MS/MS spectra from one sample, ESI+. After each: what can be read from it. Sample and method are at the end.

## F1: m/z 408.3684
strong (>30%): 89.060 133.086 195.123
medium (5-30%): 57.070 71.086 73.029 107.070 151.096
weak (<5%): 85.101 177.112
Tentatively 2-[2-[2-(2-tetradecoxyethoxy)ethoxy]ethoxy]ethanol, CCCCCCCCCCCCCCOCCOCCOCCOCCO or a related isomer (C22H46O5, [M+NH4]+). Likely class: Organooxygen compounds. Estimated probability 0.64. It comes off at 5.4 min.
Possible structures for C22H46O5 [M+NH4]+ (probability): 0.64 2-[2-[2-(2-tetradecoxyethoxy)ethoxy]ethoxy]ethanol, CCCCCCCCCCCCCCOCCOCCOCCOCCO | 0.36 not listed
Peaks: 195.123 C8H19O5+ | 151.096 C6H15O4+ | 107.070 C4H11O3+ | 73.029 C3H5O2+ | 71.086 C5H11+ | 57.070 C4H9+

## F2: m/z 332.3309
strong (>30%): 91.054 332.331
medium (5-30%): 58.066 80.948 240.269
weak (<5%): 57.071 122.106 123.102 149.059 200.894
[M]+ of C23H42N; probably Benzyl-dimethyl-tetradecylammonium, CCCCCCCCCCCCCC[N+](C)(C)Cc1ccccc1 or a near isomer. Likely class: Benzene and substituted derivatives. Estimated probability 0.84. It comes off at 5.3 min.
Possible structures for C23H42N [M]+ (probability): 0.84 Benzyl-dimethyl-tetradecylammonium, CCCCCCCCCCCCCC[N+](C)(C)Cc1ccccc1 | 0.16 not listed
Peaks: 332.331 C23H42N+ (precursor) | 240.269 C16H34N+ | 91.054 C7H7+ | 58.066 C3H8N+ | 57.071 C4H9+

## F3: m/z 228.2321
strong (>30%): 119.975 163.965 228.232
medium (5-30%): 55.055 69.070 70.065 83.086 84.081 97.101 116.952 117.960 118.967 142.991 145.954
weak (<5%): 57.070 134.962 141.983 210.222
Ion C14H30NO+, likely [M+H]+ of C14H29NO; structure open. It comes off at 5.4 min.

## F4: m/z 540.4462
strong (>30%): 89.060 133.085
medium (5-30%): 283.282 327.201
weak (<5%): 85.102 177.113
Tentatively CCCCCCCCCCCCCCOCCOCCOCCOCCOCCOCCOCCO or a related isomer (C28H58O8, [M+NH4]+). Likely class: Organooxygen compounds. Estimated probability 0.60. It comes off at 5.4 min.
Possible structures for C28H58O8 [M+NH4]+ (probability): 0.60 CCCCCCCCCCCCCCOCCOCCOCCOCCOCCOCCOCCO | 0.40 not listed
Peaks: 327.201 C14H31O8+

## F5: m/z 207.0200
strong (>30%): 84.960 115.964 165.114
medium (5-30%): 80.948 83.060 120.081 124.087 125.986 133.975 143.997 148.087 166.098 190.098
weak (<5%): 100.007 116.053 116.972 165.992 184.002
No confident formula. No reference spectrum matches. It comes off at 5.3 min.

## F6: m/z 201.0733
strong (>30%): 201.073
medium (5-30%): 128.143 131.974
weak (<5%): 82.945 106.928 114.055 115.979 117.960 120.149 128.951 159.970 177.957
Likely inorganic or metal-containing ion. This scan alone may not settle the call. Estimated probability 0.78. It comes off at 5.4 min.

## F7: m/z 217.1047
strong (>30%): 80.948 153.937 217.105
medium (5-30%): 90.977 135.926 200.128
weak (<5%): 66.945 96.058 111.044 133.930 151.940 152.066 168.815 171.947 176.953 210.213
Likely inorganic or metal-containing ion. Estimated probability 0.80. It comes off at 5.3 min.

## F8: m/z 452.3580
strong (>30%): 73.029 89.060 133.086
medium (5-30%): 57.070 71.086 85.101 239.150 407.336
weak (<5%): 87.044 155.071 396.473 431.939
Ion C23H50NO7+, likely [M+NH4]+ of C23H46O7; structure open. Estimated probability 0.87. It comes off at 5.3 min.
Possible structures for C23H46O7 [M+NH4]+ (probability): 0.09 CCCCCCCCCCCCOCCOCCOCCOCCOCCOC=O (in silico) | 0.07 C=CCCCCCCCCCOCCOCCOCCOCCOCCOCCO | 0.84 not listed
Peaks: 407.336 C22H47O6+ | 239.150 C10H23O6+ | 155.071 C8H11O3+ | 133.086 C6H13O3+ | 89.060 C4H9O2+ | 85.101 C6H13+ | 73.029 C3H5O2+ | 71.086 C5H11+ | 57.070 C4H9+

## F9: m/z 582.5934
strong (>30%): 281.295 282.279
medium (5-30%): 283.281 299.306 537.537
Ion C36H76N3O2+, likely [M+NH4]+ of C36H72N2O2; structure open. Estimated probability 0.76. It comes off at 5.4 min.
Possible structures for C36H72N2O2 [M+NH4]+ (probability): 0.58 N-[2-(hexadecanoylamino)ethyl]octadecanamide, CCCCCCCCCCCCCCCCCC(=O)NCCNC(=O)CCCCCCCCCCCCCCC | 0.42 not listed
Peaks: 537.537 C34H69N2O2+ | 299.306 C18H39N2O+ | 282.279 C18H36NO+ | 281.295 C18H37N2+

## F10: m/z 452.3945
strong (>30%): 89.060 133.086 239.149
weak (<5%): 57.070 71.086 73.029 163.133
[M+NH4]+ of C24H50O6; probably CCCCCCCCCCCCCCOCCOCCOCCOCCOCCO or a near isomer. Estimated probability 0.74. It comes off at 5.4 min.
Possible structures for C24H50O6 [M+NH4]+ (probability): 0.74 CCCCCCCCCCCCCCOCCOCCOCCOCCOCCO | 0.26 not listed
Peaks: 239.149 C10H23O6+ | 73.029 C3H5O2+ | 71.086 C5H11+

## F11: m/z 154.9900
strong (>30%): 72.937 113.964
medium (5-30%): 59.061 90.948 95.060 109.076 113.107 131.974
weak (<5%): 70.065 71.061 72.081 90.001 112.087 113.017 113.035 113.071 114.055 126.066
Likely inorganic or metal-containing ion. Estimated probability 0.80. It comes off at 5.3 min.

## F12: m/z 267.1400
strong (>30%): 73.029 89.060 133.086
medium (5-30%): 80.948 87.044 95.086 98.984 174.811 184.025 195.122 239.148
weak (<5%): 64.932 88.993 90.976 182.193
Small ions: 95.086 C7H11+, 89.060 C4H9O2+, 87.044 C4H7O2+, 73.029 C3H5O2+. No confident formula. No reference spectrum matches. It comes off at 5.3 min.

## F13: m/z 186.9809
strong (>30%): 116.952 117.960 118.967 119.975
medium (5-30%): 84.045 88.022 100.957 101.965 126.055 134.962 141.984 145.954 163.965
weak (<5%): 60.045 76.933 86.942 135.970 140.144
Likely inorganic or metal-containing ion. Estimated probability 0.80. It comes off at 5.4 min.

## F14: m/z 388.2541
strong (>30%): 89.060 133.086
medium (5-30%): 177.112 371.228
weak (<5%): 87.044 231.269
Likely Octaethylene glycol, OCCOCCOCCOCCOCCOCCOCCOCCO (C16H34O9, [M+NH4]+). Estimated probability 0.79. It comes off at 5.3 min.
Possible structures for C16H34O9 [M+NH4]+ (probability): 0.79 Octaethylene glycol, OCCOCCOCCOCCOCCOCCOCCOCCO | 0.21 not listed
Peaks: 371.228 C16H35O9+ | 177.112 C8H17O4+ from *CCOCCOCCOCCO | 133.086 C6H13O3+ from *CCOCCOCCO | 89.060 C4H9O2+ from *CCOCCO

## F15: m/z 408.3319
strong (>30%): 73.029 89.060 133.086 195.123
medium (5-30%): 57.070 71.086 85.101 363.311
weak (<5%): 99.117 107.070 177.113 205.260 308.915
[M+NH4]+ of C21H42O6; probably 2-[2-[2-(2-dodecoxyethoxy)ethoxy]ethoxy]ethyl formate, CCCCCCCCCCCCOCCOCCOCCOCCOC=O or a near isomer. Estimated probability 0.70. It comes off at 5.4 min.
Possible structures for C21H42O6 [M+NH4]+ (probability): 0.70 2-[2-[2-(2-dodecoxyethoxy)ethoxy]ethoxy]ethyl formate, CCCCCCCCCCCCOCCOCCOCCOCCOC=O | 0.30 not listed
Peaks: 363.311 C20H43O5+ | 195.123 C8H19O5+ | 85.101 C6H13+ | 73.029 C3H5O2+ | 71.086 C5H11+ | 57.070 C4H9+

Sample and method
MS platform: Q Exactive
Run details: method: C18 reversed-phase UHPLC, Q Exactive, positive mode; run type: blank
Title: EMP 500 Metabolomics
